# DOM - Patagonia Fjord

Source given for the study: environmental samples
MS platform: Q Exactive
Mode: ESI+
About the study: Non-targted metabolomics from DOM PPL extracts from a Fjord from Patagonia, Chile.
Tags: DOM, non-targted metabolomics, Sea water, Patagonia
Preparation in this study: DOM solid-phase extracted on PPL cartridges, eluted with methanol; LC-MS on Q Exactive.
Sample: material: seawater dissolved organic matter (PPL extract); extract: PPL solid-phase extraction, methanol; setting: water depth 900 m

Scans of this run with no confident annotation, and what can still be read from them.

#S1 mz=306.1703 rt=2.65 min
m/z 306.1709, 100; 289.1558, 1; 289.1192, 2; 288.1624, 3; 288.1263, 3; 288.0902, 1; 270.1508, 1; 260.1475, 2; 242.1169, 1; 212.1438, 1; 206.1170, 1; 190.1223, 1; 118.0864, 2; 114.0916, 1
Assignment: Ion formula probably C17H24NO4+. The call may need more than this one scan.

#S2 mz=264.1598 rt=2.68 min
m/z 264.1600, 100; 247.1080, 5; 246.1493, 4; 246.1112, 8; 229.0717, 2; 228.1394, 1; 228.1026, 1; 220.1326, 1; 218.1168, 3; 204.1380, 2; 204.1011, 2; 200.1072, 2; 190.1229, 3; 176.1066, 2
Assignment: Ion formula probably C15H22NO3+. Confidence 0.89.
Assigned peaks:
  264.1600 C15H22NO3+ (precursor)
  246.1493 C15H20NO2+ (H2O lost)
  220.1326 C13H18NO2+ (C2H4O lost)
  218.1168 C13H16NO2+ (C2H6O lost)
  204.1380 C13H18NO+ (C2H4O2 lost)
  204.1011 C12H14NO2+ (C3H8O lost)
  200.1072 C13H14NO+ (C2H8O2 lost)
  190.1229 C12H16NO+ (C3H6O2 lost)
  176.1066 C11H14NO+ (C4H8O2 lost)

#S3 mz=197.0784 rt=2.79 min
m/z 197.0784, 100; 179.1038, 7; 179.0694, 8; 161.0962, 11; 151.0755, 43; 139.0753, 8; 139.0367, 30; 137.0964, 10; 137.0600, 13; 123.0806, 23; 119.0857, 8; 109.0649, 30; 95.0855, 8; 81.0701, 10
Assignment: Ion formula probably C8H14NaO4+. This ion alone may not settle the call. Confidence 0.77.
Assigned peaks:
  197.0784 C8H14NaO4+ (precursor)
  139.0753 C8H11O2+ (H3NaO2 lost)
  139.0367 C5H8NaO3+ (C3H6O lost)
  137.0600 C8H9O2+ (H5NaO2 lost)
  109.0649 C7H9O+ (CH5NaO3 lost)
  95.0855 C7H11+ (CH3NaO4 lost)
  81.0701 C6H9+ (C2H5NaO4 lost)

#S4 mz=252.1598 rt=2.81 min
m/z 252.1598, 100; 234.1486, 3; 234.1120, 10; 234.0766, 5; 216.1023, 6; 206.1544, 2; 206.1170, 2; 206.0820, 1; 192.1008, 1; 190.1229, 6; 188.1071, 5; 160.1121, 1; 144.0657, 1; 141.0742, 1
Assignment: Ion formula probably C14H22NO3+. Confidence 0.68.
Assigned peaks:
  252.1598 C14H22NO3+ (precursor)
  234.1486 C14H20NO2+ (H2O lost)
  206.1544 C13H20NO+ (CH2O2 lost)
  206.1170 C12H16NO2+ (C2H6O lost)
  190.1229 C12H16NO+ (C2H6O2 lost)
  188.1071 C12H14NO+ (C2H8O2 lost)
  160.1121 C11H14N+ (C3H8O3 lost)
  144.0657 C6H10NO3+ (C8H12 lost)

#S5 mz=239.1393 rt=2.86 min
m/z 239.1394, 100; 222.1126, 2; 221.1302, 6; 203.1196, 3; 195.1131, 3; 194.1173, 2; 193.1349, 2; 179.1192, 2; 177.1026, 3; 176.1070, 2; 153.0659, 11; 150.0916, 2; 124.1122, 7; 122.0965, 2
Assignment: Likely formula C12H18N2O3 ([M+H]+, ion C12H19N2O3+). Confidence 0.77.
Assigned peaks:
  239.1394 C12H19N2O3+ (precursor)
  222.1126 C12H16NO3+ (NH3 lost)
  195.1131 C10H15N2O2+ (C2H4O lost)
  194.1173 C11H16NO2+ (CH3NO lost)
  177.1026 C10H13N2O+ (C2H6O2 lost)
  176.1070 C11H14NO+ (CH5NO2 lost)
  153.0659 C7H9N2O2+ (C5H10O lost)
  150.0916 C9H12NO+ (C3H7NO2 lost)
  124.1122 C8H14N+ (C4H5NO3 lost)
  122.0965 C8H12N+ (C4H7NO3 lost)

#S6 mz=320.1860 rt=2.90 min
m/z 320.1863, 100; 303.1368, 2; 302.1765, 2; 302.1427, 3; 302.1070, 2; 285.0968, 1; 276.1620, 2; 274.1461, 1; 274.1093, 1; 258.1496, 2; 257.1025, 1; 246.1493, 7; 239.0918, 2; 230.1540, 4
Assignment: Ion formula probably C18H26NO4+.

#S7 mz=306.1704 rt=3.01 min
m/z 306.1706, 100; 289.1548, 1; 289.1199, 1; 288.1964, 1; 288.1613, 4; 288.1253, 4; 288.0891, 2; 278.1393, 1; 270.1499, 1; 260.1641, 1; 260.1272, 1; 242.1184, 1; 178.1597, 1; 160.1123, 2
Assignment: Ion formula probably C17H24NO4+.

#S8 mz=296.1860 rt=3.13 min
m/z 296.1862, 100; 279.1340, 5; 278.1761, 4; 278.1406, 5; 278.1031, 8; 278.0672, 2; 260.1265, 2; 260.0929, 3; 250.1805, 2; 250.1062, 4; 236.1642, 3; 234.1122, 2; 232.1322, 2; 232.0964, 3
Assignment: Ion formula probably C16H26NO4+.

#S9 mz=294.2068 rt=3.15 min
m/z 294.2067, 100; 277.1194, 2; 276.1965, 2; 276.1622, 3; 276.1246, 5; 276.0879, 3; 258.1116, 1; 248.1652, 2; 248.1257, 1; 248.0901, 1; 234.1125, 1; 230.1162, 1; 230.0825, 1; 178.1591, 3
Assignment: Losses from the precursor: H2O to 276.1965, C2H6O to 248.1652.

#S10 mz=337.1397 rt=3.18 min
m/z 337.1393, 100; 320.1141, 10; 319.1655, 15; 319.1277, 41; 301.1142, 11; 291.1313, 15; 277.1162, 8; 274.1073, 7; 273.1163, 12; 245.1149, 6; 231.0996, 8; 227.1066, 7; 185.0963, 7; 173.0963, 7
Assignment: The ion is C16H21N2O6+.

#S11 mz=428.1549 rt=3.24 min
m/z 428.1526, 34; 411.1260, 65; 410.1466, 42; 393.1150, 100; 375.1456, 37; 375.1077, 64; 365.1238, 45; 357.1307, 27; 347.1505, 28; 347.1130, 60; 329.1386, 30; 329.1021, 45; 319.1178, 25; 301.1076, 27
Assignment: The ion is C19H26NO10+. Confidence 0.99.
Assigned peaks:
  428.1526 C19H26NO10+ (precursor)
  375.1077 C19H19O8+ (2 H2O + NH3 lost)
  365.1238 C18H21O8+ (CH5NO2 lost)
  347.1130 C18H19O7+ (CH7NO3 lost)
  329.1021 C18H17O6+ (CH9NO4 lost)
  319.1178 C17H19O6+ (C2H7NO4 lost)
  301.1076 C17H17O5+ (C2H9NO5 lost)

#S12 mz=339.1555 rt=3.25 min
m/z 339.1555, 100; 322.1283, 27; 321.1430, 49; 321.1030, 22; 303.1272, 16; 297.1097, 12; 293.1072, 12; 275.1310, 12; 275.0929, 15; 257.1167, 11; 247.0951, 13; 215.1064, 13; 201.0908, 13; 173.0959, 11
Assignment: Ion formula probably C16H23N2O6+. This ion alone may not settle the call.

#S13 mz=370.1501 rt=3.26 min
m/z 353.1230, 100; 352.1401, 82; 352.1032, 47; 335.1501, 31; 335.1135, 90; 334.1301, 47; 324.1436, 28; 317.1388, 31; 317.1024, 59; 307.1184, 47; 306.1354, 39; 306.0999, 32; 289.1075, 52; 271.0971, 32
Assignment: Formula candidates: C17H24NO8+ 0.95. If C17H24NO8+: peaks explained: 353.1230 C17H21O8+, 352.1401 C17H22NO7+, 335.1135 C17H19O7+, 324.1436 C16H22NO6+, 317.1024 C17H17O6+, 307.1184 C16H19O6+, 289.1075 C16H17O5+, 271.0971 C16H15O4+. Losses from the precursor: NH3 to 353.1230, H2O to 352.1401, H2O + NH3 to 335.1135, CH2O2 to 324.1436.

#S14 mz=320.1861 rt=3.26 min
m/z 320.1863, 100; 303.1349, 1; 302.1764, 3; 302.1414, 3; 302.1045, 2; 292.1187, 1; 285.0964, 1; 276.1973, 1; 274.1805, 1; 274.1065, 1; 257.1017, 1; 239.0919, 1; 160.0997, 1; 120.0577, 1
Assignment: Ion formula probably C18H26NO4+. A better scan would help confirm this.

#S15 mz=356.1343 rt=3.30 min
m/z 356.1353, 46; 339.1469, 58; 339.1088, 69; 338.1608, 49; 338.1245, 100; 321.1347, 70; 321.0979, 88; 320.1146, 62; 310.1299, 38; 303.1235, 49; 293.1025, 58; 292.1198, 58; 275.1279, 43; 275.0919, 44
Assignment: The ion is C16H22NO8+.
